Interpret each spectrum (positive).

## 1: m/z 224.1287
{58.066, 15} (C3H8N+),
{60.082, 7} (C3H10N+),
{79.055, 17} (C6H7+),
{88.113, 18} (C5H14N+),
{91.055, 5} (C7H7+),
{91.929, 5},
{93.071, 41} (C7H9+),
{102.128, 100},
{119.050, 12} (C8H7O+),
{121.065, 29} (C8H9O+),
{138.001, 16},
{138.985, 14},
{142.036, 6},
{149.024, 13},
{156.011, 20},
{165.055, 57} (C9H9O3+ (C3H9N lost)),
{197.038, 5},
{224.129, 96} (C12H18NO3+ precursor)
ID: Ion formula C12H18NO3+; adduct and structure open. Elutes at 701 s.

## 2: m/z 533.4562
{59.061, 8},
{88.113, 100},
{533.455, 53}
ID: Ion formula C32H62NaO4+; adduct and structure open. Another ion of the same compound would help confirm this. Some main peaks are unassigned, so the spectrum may be mixed. Elutes at 709 s.

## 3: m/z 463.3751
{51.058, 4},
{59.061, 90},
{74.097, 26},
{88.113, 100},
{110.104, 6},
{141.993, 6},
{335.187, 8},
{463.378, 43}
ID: Ion formula probably C27H52NaO4+. Another ion of the same compound would help confirm this. Some main peaks are unassigned, so the spectrum may be mixed. Elutes at 713 s.

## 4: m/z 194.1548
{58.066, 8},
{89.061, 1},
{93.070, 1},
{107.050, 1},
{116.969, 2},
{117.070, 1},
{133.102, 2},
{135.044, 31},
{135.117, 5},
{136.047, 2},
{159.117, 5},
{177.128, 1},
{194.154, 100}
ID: Ion C12H20NO+, likely [M+H]+ of C12H19NO; structure open. Elutes at 721 s.

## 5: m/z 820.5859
{85.010, 3},
{86.097, 22} (C5H12N+),
{91.930, 12},
{125.000, 4},
{132.924, 4},
{139.016, 23} (C3H8O4P+),
{184.073, 19} (C5H15NO4P+),
{198.089, 100} (C6H17NO4P+),
{246.103, 3},
{289.716, 3},
{820.578, 12}
ID: Ion formula probably C47H83NO8P+. Elutes at 727 s.

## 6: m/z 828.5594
{60.082, 4},
{67.055, 3},
{71.074, 5},
{86.097, 35} (C5H12N+),
{91.928, 4},
{125.000, 12} (C2H6O4P+),
{146.982, 22},
{184.074, 100} (C5H15NO4P+),
{185.077, 4},
{645.487, 11} (C36H70O7P+),
{646.487, 3},
{769.480, 6} (C45H70O8P+ (C3H9N lost)),
{828.557, 21} (C48H79NO8P+ precursor)
ID: Probably PC 40:9, C48H78NO8P, as [M+H]+. This scan alone may not settle the call. Elutes at 729 s.

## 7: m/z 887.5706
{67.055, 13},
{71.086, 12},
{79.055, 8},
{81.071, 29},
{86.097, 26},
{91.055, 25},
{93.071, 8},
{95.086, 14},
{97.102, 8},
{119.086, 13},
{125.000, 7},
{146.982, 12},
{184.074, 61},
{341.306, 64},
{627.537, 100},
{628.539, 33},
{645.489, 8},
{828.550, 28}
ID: Low-mass fragments fit 119.086 C9H11+, 97.102 C7H13+, 95.086 C7H11+, 93.071 C7H9+, 91.055 C7H7+, 86.097 C5H12N+, 81.071 C6H9+, 79.055 C6H7+, 71.086 C5H11+, 67.055 C5H7+. Often a marker: 91.055 (benzyl or tropylium); isomers are possible. No confident formula. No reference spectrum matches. Elutes at 731 s.

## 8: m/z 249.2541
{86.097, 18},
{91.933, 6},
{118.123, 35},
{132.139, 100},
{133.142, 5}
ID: Low-mass fragments fit 132.139 C7H18NO+, 118.123 C6H16NO+. No confident formula. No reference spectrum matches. Elutes at 731 s.

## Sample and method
Source: Homo sapiens
Mass spectrometer: Q-Exactive
Preparation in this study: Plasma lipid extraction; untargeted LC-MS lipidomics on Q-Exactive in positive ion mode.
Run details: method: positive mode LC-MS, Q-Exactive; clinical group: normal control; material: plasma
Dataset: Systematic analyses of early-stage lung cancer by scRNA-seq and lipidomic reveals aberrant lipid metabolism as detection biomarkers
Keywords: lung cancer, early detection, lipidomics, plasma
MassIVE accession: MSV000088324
